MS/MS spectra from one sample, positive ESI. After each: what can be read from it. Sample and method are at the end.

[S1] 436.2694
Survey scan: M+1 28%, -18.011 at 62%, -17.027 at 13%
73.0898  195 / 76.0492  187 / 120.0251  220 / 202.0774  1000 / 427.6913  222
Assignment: Best ion formula, uncertain: C24H38NO6+. Confidence 0.64. Retention 754 s. Energy setting: 23.
Structure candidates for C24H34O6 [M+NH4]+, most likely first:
- COCC(Cc1ccc(OC)c(OC)c1)C(COC)Cc1ccc(OC)c(OC)c1: 14%
- not listed: 86%

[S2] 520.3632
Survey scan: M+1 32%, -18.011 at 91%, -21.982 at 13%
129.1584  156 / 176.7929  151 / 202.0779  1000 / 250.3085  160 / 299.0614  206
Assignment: Best ion formula, uncertain: C30H50NO6+. Confidence 0.62. Retention 754 s. Energy setting: 23.
Structure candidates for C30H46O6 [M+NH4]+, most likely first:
- Medicagenic acid, CC1(C)CCC2(C(=O)O)CCC3(C)C(=CCC4C5(C)CC(O)C(O)C(C)(C(=O)O)C5CCC43C)C2C1: 12%
- not listed: 88%

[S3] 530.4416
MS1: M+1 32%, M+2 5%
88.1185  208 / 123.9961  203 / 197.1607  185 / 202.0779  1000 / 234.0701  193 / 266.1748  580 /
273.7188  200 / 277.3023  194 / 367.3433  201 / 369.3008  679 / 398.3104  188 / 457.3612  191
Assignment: Best ion formula, uncertain: C30H60NO6+. Retention 755 s. Energy setting: 23.

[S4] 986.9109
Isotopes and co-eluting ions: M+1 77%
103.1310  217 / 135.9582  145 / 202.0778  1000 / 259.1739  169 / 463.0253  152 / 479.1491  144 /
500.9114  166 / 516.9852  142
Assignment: Ion C63H120NO6+, likely [M+NH4]+ of C63H116O6; structure open. Retention 755 s. Energy setting: 23.

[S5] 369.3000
57.0699  105 (C4H9+) / 71.0856  24 (C5H11+) / 81.0698  70 (C6H9+) / 99.0806  38 (C6H11O+) / 109.1013  41 (C8H13+) / 127.1117  233 (C8H15O+) /
135.1169  30 (C10H15+) / 147.1167  46 (C11H15+) / 149.1327  18 (C11H17+) / 161.1322  43 (C12H17+) / 175.1484  30 (C13H19+) / 202.0782  45 /
215.1798  23 / 225.1852  16 (C14H25O2+) / 243.2112  21 / 259.2425  21 (C19H31+) / 287.2733  20 (C21H35+ (CH6O4 lost)) / 369.3005  1000 (precursor)
Assignment: Best ion formula, uncertain: C22H41O4+. The spectrum may be mixed. Retention 756 s. Energy setting: 23.

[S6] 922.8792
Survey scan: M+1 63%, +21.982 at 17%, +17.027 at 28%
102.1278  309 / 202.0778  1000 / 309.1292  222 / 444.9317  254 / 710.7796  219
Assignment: Ion formula C58H116NO6+; adduct and structure open. Retention 756 s. Energy setting: 23.

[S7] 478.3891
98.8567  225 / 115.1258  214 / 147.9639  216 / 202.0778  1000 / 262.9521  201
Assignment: Best ion formula, uncertain: C29H52NO4+. The spectrum may be mixed. Retention 756 s. Energy setting: 23.

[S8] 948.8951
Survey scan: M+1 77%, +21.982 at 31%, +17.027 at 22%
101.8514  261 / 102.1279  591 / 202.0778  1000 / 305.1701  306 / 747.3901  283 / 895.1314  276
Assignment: Best ion formula, uncertain: C60H118NO6+. Retention 759 s. Energy setting: 23.

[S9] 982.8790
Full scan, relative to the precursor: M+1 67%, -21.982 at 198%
106.0777  315 (C8H10+•) / 201.9264  321 / 202.0780  1000 / 491.7782  281 / 508.3104  357
Assignment: Ion C63H116NO6+, likely [M+NH4]+ of C63H112O6; structure open. Likely class: Glycerolipids. Confidence 0.82. Retention 759 s. Energy setting: 23.

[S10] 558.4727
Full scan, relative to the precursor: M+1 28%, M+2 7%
89.0598  268 / 133.0859  198 / 202.0777  715 / 369.3002  662 (C22H41O4+) / 369.3262  107 / 376.3538  103 /
397.3311  1000 (C24H45O4+) / 398.0434  108 / 541.3957  235
Assignment: Best ion formula, uncertain: C32H64NO6+. Retention 759 s. Energy setting: 23.

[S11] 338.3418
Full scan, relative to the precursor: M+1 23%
57.0699  14 (C4H9+) / 67.0570  11 / 97.1013  16 (C7H13+) / 111.1164  18 (C8H15+) / 125.1326  13 (C9H17+) / 142.1224  17 (C8H16NO+) /
149.1321  17 (C11H17+) / 202.0778  67 / 240.2318  18 (C15H30NO+ (C7H14 lost)) / 303.3042  78 (C22H39+ (H2O + NH3 lost)) / 321.3151  117 (C22H41O+ (NH3 lost)) / 338.3418  1000 (precursor)
Assignment: A weak lead: FA 22:1 amide, C22H43NO, [M+H]+. Confidence 0.53. Retention 759 s. Energy setting: 23.

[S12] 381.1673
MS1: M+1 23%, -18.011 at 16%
70.9953  9 / 89.1148  9 / 202.0776  49 / 211.8742  9 / 226.0835  10 (C11H14O5+•) / 234.0618  9 /
381.1673  1000 (precursor)
Assignment: Best ion formula, uncertain: C21H26NaO5+. This ion alone may not settle the call. Confidence 0.71. Retention 759 s. Energy setting: 23.

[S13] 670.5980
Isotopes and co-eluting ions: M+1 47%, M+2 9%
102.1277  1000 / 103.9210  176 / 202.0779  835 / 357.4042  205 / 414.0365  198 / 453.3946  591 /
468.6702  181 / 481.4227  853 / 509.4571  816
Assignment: Ion formula C40H80NO6+; adduct and structure open. Retention 760 s. Energy setting: 23.

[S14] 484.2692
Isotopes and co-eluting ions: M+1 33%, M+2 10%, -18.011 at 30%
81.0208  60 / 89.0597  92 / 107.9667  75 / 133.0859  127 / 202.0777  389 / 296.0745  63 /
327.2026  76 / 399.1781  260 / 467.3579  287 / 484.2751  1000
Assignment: No confident match or formula. Retention 761 s. Energy setting: 23.

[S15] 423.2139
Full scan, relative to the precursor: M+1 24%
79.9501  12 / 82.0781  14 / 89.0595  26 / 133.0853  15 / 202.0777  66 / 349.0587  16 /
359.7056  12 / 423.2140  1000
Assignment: Best ion formula, uncertain: C24H32NaO5+. This ion alone may not settle the call. Confidence 0.72. Retention 761 s. Energy setting: 23.

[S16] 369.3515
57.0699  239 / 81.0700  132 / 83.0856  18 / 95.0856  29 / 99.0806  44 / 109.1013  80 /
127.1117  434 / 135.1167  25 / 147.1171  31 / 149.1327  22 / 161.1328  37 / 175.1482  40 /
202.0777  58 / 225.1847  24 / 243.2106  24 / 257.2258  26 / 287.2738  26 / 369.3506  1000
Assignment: Ion formula C27H45+; adduct and structure open. A better scan would help confirm this. The spectrum may be mixed. Retention 761 s. Energy setting: 23.

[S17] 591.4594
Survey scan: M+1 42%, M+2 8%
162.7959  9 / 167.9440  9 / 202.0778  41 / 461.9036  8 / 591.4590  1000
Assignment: Ion formula C34H64NaO6+; adduct and structure open. This ion alone may not settle the call. Retention 762 s. Energy setting: 23.

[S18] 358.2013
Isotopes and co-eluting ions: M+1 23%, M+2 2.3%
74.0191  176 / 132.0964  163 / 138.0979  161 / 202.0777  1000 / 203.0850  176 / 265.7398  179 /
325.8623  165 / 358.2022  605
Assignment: Best ion formula, uncertain: C21H28NO4+. A better scan would help confirm this. Retention 762 s. Energy setting: 23.

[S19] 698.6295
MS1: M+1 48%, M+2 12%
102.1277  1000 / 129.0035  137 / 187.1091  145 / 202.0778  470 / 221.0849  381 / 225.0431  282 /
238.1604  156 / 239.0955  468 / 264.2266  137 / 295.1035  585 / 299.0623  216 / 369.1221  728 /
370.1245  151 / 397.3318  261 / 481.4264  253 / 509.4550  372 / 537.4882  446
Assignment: Ion formula C42H84NO6+; adduct and structure open. Retention 762 s. Energy setting: 23.

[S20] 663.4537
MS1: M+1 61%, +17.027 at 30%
92.8741  21 / 103.9067  25 / 172.1735  21 / 202.0777  124 / 380.3522  132 / 381.3563  73 /
495.2656  214 (C30H40O4P+) / 507.5536  23 / 551.3280  785 (C34H48O4P+) / 607.3906  1000 (C38H56O4P+ (C4H8 lost)) / 608.3930  31 / 663.4537  355 (precursor)
Assignment: [M+H]+ of C42H63O4P, probably Tris(2,4-di-tert-butylphenyl)phosphate, CC(C)(C)c1ccc(OP(=O)(Oc2ccc(C(C)(C)C)cc2C(C)(C)C)Oc2ccc(C(C)(C)C)cc2C(C)(C)C)c(C(C)(C)C)c1. Likely class: Organic phosphoric acids and derivatives. Confidence 0.78. Retention 762 s. Energy setting: 23.
Structure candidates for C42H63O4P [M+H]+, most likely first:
- Tris(2,4-di-tert-butylphenyl)phosphate, CC(C)(C)c1ccc(OP(=O)(Oc2ccc(C(C)(C)C)cc2C(C)(C)C)Oc2ccc(C(C)(C)C)cc2C(C)(C)C)c(C(C)(C)C)c1: 78%
- not listed: 22%

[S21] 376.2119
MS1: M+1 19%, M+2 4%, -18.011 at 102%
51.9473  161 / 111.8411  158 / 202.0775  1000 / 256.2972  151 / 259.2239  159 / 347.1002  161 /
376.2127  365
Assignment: Tentatively Bisphenol A (2,3-dihydroxypropyl) glycidyl ether, CC(C)(c1ccc(OCC(O)CO)cc1)c1ccc(OCC2CO2)cc1 (C21H26O5, [M+NH4]+). A better scan would help confirm this. Confidence 0.53. Retention 763 s. Energy setting: 23.
Structure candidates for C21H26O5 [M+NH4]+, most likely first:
- Bisphenol A (2,3-dihydroxypropyl) glycidyl ether, CC(C)(c1ccc(OCC(O)CO)cc1)c1ccc(OCC2CO2)cc1: 53%
- not listed: 47%

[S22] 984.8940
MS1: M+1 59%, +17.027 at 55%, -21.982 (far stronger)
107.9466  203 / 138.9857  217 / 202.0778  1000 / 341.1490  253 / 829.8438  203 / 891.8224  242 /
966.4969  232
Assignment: Best ion formula, uncertain: C63H118NO6+. Confidence 0.73. Retention 763 s. Energy setting: 23.

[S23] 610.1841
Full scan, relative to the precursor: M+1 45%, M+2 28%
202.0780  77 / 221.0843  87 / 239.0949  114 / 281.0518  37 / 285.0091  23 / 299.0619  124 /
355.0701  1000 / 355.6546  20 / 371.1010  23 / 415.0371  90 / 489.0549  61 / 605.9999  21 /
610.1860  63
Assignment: Reads as siloxane background ion. Confidence 0.95. Retention 763 s. Energy setting: 23.

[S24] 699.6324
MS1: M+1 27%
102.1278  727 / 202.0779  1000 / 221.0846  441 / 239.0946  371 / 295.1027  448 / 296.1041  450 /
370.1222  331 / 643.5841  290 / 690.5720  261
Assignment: Best ion formula, uncertain: C42H84NO6+. The selected precursor is its M+1 isotope peak. Retention 764 s. Energy setting: 23.

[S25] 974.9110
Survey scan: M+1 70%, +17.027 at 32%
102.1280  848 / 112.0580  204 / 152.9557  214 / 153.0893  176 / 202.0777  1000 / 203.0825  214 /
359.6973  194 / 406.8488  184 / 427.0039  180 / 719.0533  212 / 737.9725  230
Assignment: Best ion formula, uncertain: C62H120NO6+. Retention 764 s. Energy setting: 23.

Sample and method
Organism or sample type: Homo sapiens
Acquired on: Thermo Orbitrap Exploris 240
Strain: HFF-hTERT fibroblasts
Time: 24 hours post infection
Treatment: HCMV infection (TB40/E-GFP)
Material: cultured fibroblast cells
Data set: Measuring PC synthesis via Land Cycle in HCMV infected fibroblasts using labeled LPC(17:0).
